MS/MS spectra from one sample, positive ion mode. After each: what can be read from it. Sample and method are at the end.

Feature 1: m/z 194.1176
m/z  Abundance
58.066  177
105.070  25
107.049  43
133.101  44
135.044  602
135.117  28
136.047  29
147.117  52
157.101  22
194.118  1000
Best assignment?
[M]+ of C11H16NO2; best candidate, uncertain: (4-carboxyphenyl)methyl-trimethylazanium, C[N+](C)(C)Cc1ccc(C(=O)O)cc1. (p = 0.55). Eluted at 3.1 min.
Ranked candidates for C11H16NO2 [M]+: (4-carboxyphenyl)methyl-trimethylazanium, C[N+](C)(C)Cc1ccc(C(=O)O)cc1: 0.55; (3-carboxyphenyl)methyl-trimethylazanium, C[N+](C)(C)Cc1cccc(C(=O)O)c1: 0.06; not listed: 0.39
Assigned peaks: 194.118 C11H16NO2+ (precursor); 135.117 C10H15+; 135.044 C8H7O2+; 133.101 C10H13+; 107.049 C7H7O+; 105.070 C8H9+; 58.066 C3H8N+

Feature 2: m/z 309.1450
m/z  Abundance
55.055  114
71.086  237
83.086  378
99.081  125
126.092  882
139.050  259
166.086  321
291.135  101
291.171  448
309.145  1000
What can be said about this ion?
Ion C15H21N2O5+, likely [M+H]+ of C15H20N2O5; structure open. This scan alone may not settle the call. (p = 0.87). Eluted at 3.1 min.
Assigned peaks: 309.145 C15H21N2O5+ (precursor); 291.135 C15H19N2O4+; 166.086 C9H12NO2+; 139.050 C6H7N2O2+; 126.092 C7H12NO+; 99.081 C6H11O+; 83.086 C6H11+; 71.086 C5H11+; 55.055 C4H7+

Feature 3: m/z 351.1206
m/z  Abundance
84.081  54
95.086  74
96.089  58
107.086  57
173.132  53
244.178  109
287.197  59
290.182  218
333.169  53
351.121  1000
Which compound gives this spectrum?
Fragments with one fitting formula: 107.086 C8H11+, 95.086 C7H11+, 84.081 C5H10N+. Possible markers: 84.081 (lysine or pipecolate immonium). Eluted at 3.2 min.

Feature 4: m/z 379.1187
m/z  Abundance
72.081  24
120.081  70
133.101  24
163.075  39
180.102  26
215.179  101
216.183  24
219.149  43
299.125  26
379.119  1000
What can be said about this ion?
Fragments with one fitting formula: 133.101 C10H13+, 120.081 C8H10N+, 72.081 C4H10N+. Possible markers: 120.081 (phenylalanine immonium). Eluted at 3.2 min.

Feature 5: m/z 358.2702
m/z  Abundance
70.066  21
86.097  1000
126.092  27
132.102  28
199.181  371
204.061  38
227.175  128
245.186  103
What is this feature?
Ion C18H36N3O4+, likely [M+H]+ of C18H35N3O4; structure open. (p = 0.99). Eluted at 3.1 min.
Ranked candidates for C18H35N3O4 [M+H]+: Leu-leu-leu, CC(C)CC(N)C(=O)NC(CC(C)C)C(=O)NC(CC(C)C)C(=O)O: 0.15; Ile-Ile-Ile, CCC(C)C(N)C(=O)NC(C(=O)NC(C(=O)O)C(C)CC)C(C)CC: 0.04; not listed: 0.81
Assigned peaks: 245.186 C12H25N2O3+; 227.175 C12H23N2O2+; 199.181 C11H23N2O+; 86.097 C5H12N+

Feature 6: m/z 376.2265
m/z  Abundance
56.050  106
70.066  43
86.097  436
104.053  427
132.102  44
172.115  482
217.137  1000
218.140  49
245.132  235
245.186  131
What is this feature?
Ion C17H34N3O4S+, likely [M+H]+ of C17H33N3O4S; structure open. Class: Carboxylic acids and derivatives. This scan alone may not settle the call. (p = 0.89). Eluted at 3.1 min.
Assigned peaks: 245.186 C12H25N2O3+; 245.132 C11H21N2O2S+; 217.137 C10H21N2OS+; 172.115 C9H18NS+; 132.102 C6H14NO2+; 104.053 C4H10NS+; 86.097 C5H12N+; 70.066 C4H8N+; 56.050 C3H6N+

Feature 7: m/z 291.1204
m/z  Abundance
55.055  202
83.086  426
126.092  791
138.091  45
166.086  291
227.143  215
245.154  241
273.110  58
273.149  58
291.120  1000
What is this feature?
Ion formula probably C14H20NaO5+. This scan alone may not settle the call. Eluted at 3.2 min.

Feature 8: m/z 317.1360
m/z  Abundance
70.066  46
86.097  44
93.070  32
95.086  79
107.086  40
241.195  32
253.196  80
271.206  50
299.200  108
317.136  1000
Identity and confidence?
Fragments with one fitting formula: 95.086 C7H11+, 93.070 C7H9+, 86.097 C5H12N+, 70.066 C4H8N+. Possible markers: 86.097 (leucine or isoleucine immonium), 70.066 (proline immonium). Eluted at 3.1 min.

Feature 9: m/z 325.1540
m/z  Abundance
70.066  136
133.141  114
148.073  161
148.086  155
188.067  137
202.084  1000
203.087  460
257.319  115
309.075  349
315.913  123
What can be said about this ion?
Composition C19H21N2O3+; not identified further. This scan alone may not settle the call. Some main peaks are unassigned, so the spectrum may be mixed. Eluted at 3.2 min.

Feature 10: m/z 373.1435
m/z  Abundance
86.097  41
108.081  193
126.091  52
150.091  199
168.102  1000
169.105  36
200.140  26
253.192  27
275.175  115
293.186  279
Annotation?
Fragments with one fitting formula: 150.091 C9H12NO+, 126.091 C7H12NO+, 108.081 C7H10N+. Formula candidates: C16H25N2O6S+, score 0.10. Eluted at 3.1 min.

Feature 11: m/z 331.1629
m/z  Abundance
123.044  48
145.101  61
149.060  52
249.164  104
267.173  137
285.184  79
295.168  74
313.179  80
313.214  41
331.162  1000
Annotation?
Fragments with one fitting formula: 145.101 C11H13+, 123.044 C7H7O2+. Eluted at 3.1 min.

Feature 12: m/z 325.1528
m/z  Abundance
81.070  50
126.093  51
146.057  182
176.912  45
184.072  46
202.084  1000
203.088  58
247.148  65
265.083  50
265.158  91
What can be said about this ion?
Ion formula probably C17H22N2NaO3+. This scan alone may not settle the call. (p = 0.89). Eluted at 3.2 min.
Assigned peaks: 265.083 C15H14NaO3+; 202.084 C10H13NNaO2+; 146.057 C7H9NNaO+; 81.070 C6H9+

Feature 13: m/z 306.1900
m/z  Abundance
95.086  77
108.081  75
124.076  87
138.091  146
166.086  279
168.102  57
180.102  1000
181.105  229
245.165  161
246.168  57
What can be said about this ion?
Fragments with one fitting formula: 138.091 C8H12NO+, 124.076 C7H10NO+, 108.081 C7H10N+, 95.086 C7H11+. Eluted at 3.2 min.

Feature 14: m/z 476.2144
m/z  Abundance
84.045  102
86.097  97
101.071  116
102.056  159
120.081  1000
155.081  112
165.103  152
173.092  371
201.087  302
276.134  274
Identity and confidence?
Fragments with one fitting formula: 173.092 C7H13N2O3+, 165.103 C9H13N2O+, 120.081 C8H10N+, 102.056 C4H8NO2+, 101.071 C4H9N2O+, 86.097 C5H12N+, 84.045 C4H6NO+. Possible markers: 120.081 (phenylalanine immonium). Formula candidates: C22H30N5O7+, score 0.08. Eluted at 3.1 min.

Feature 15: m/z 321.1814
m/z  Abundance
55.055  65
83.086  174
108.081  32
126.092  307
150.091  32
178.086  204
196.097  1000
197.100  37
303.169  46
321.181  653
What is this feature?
Ion formula probably C17H25N2O4+. (p = 0.81). Eluted at 3.2 min.
Assigned peaks: 321.181 C17H25N2O4+ (precursor); 196.097 C10H14NO3+; 178.086 C10H12NO2+; 126.092 C7H12NO+; 83.086 C6H11+; 55.055 C4H7+

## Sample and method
Organism or sample type: Rattus norvegicus
Mass spectrometer: Q Exactive
Time: time point 2
Treatment: prebiotic diet (GOS and polydextrose)
Material: feces
Method: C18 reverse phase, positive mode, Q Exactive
Extract: methanol-water methanol-water (1:1)
Strain: Sprague Dawley
Latitude and longitude as deposited: 42.06 N, 87.67 W
Dataset: ONR Primary - Stool and Plasma
